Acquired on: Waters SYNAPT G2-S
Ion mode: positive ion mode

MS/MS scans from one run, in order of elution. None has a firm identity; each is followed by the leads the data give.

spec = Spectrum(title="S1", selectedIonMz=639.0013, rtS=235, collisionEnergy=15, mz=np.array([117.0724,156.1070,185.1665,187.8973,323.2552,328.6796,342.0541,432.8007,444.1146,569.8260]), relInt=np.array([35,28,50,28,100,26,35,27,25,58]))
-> No confident match or formula. The spectrum may be mixed.

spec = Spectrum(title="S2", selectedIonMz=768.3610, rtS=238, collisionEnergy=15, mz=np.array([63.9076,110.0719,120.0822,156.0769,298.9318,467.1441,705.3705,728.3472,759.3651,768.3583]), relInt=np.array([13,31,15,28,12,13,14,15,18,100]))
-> Unassigned. The spectrum may be mixed.

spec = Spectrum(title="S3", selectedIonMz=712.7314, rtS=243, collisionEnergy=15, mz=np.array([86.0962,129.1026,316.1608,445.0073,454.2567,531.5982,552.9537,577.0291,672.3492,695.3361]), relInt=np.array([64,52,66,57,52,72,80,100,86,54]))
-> Unknown. The spectrum may be mixed.

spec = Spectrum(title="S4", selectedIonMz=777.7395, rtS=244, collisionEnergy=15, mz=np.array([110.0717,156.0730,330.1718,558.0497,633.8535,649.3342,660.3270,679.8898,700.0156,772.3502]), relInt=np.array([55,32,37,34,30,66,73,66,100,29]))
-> No confident match or formula. The spectrum may be mixed.

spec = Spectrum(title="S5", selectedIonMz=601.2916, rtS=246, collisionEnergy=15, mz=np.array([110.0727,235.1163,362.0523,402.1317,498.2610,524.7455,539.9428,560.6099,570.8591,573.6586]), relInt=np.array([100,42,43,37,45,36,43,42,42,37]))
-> Unknown. The spectrum may be mixed.

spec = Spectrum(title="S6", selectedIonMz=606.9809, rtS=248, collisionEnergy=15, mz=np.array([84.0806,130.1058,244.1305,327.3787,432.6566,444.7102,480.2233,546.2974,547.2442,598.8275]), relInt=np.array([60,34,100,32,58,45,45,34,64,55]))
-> Unknown. The spectrum may be mixed.

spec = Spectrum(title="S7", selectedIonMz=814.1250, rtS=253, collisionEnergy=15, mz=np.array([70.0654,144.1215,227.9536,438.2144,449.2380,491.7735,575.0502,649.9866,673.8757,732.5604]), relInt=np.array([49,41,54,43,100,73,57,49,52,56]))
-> Unknown. The spectrum may be mixed.

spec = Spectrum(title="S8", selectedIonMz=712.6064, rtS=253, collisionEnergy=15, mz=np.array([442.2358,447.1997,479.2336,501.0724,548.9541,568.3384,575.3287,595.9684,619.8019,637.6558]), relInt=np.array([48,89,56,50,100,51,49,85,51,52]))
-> Unassigned. The spectrum may be mixed.

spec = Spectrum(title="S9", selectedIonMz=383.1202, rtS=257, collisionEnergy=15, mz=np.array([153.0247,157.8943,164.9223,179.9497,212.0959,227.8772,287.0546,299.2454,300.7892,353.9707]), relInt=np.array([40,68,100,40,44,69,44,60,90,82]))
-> Ion formula probably C18H20N2NaO6+. Another ion of the same compound would help confirm this. Some main peaks are unassigned, so the spectrum may be mixed.

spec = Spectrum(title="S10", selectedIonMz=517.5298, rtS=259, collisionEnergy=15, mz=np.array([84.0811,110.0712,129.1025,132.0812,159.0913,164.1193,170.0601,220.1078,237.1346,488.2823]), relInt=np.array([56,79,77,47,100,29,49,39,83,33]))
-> Unassigned. The spectrum may be mixed.

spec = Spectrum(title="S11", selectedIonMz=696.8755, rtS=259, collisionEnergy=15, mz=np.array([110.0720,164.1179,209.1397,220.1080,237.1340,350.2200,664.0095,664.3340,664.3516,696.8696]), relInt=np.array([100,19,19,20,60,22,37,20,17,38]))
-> No annotation. The spectrum may be mixed.

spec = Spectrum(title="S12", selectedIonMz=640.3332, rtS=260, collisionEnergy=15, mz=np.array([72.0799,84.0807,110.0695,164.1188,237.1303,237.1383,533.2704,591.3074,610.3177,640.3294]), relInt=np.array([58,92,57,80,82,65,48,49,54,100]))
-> Reads as multiply charged ion. Another ion of the same compound would help confirm this.

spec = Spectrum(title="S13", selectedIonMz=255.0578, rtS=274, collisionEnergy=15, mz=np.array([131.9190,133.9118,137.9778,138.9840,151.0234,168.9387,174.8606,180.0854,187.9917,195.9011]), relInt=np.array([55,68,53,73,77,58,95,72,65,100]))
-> Not annotated.

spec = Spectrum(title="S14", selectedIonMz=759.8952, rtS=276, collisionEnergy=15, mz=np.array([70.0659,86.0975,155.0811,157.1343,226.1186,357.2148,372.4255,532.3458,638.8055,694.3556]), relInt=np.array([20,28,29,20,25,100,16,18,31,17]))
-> Unassigned.

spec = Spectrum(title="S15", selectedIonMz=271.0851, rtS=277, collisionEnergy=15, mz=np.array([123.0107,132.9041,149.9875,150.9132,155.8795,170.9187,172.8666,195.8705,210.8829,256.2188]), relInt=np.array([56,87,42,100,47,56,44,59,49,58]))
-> Unassigned.

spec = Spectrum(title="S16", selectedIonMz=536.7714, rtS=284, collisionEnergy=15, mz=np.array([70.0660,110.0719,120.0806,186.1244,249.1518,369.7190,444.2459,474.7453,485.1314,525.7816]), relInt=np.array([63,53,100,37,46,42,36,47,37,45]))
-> No annotation. The spectrum may be mixed.

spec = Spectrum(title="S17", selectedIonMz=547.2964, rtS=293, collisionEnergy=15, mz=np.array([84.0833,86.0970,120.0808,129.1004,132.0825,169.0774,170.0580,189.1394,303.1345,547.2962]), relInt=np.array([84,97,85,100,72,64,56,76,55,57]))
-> No annotation. The spectrum may be mixed.

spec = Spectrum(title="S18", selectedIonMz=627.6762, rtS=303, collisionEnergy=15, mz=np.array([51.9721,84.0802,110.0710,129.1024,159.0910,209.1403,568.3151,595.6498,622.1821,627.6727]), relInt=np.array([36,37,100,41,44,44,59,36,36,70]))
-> Reads as multiply charged ion. Another ion of the same compound would help confirm this. The spectrum may be mixed.

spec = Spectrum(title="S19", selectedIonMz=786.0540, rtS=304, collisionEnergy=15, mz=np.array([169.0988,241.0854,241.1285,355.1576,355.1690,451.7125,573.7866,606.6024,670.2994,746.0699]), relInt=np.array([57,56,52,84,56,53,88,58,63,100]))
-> Unknown. The spectrum may be mixed.

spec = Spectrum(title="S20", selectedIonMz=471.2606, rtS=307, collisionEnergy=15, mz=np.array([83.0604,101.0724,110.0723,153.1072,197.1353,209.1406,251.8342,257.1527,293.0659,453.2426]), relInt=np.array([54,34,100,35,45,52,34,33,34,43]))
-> Unknown. The spectrum may be mixed.

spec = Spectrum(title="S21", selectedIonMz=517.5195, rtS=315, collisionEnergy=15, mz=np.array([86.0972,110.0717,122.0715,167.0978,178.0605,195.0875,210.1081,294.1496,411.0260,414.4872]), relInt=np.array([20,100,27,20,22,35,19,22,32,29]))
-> No confident match or formula. The spectrum may be mixed.

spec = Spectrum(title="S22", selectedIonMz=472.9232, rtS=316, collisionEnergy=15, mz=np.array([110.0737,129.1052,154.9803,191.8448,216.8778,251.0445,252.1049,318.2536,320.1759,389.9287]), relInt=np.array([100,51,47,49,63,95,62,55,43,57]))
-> Unknown. The spectrum may be mixed.

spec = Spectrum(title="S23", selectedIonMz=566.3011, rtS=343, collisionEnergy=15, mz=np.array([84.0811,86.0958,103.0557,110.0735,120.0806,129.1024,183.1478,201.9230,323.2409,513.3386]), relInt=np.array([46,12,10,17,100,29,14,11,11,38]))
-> Not annotated. The spectrum may be mixed.

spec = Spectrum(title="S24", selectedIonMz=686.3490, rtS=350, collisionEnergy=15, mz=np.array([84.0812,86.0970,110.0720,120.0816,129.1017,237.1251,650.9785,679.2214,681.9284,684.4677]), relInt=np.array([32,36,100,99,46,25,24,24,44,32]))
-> No confident match or formula. The spectrum may be mixed.

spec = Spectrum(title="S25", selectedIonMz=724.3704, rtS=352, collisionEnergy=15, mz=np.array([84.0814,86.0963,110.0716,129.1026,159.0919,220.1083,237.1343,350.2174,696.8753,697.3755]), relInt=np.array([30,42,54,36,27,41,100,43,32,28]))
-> Not annotated. The spectrum may be mixed.

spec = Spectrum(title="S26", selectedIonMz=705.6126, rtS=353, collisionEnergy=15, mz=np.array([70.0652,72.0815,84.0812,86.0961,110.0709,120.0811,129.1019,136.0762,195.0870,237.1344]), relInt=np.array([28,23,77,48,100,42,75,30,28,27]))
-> Not annotated. The spectrum may be mixed.

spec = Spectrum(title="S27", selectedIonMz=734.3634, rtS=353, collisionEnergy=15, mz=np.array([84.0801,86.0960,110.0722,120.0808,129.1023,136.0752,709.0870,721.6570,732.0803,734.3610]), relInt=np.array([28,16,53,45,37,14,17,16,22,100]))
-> Not annotated. The spectrum may be mixed.

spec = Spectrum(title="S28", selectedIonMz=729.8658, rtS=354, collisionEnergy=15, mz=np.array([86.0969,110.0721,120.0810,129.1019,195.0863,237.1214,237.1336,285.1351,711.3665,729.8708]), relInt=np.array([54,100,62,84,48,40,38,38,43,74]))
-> Not annotated. The spectrum may be mixed.

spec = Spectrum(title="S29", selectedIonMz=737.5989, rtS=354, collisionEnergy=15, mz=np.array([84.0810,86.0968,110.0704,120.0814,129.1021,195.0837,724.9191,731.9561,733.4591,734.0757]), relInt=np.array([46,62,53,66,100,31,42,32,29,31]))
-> Unknown. The spectrum may be mixed.

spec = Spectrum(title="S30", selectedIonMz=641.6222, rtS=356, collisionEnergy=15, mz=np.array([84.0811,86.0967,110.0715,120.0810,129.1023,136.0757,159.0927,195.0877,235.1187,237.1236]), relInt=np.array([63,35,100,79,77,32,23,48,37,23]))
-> Not annotated. The spectrum may be mixed.

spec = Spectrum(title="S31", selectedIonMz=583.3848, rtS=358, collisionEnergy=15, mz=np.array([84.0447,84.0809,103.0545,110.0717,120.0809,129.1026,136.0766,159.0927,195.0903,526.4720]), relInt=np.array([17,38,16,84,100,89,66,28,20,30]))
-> Unassigned. The spectrum may be mixed.

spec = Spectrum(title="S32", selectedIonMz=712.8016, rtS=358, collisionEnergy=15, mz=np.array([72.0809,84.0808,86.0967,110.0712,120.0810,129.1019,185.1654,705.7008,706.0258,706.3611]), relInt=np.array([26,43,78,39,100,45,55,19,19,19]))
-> Unassigned. The spectrum may be mixed.

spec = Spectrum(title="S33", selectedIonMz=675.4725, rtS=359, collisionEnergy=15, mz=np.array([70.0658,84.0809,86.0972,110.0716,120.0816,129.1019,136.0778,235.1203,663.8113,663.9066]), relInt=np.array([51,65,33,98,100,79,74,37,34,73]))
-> No annotation. The spectrum may be mixed.

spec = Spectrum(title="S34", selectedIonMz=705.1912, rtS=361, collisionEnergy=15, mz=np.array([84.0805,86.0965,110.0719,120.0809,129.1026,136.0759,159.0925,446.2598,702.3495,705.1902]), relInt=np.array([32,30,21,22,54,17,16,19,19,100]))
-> Unassigned. The spectrum may be mixed.
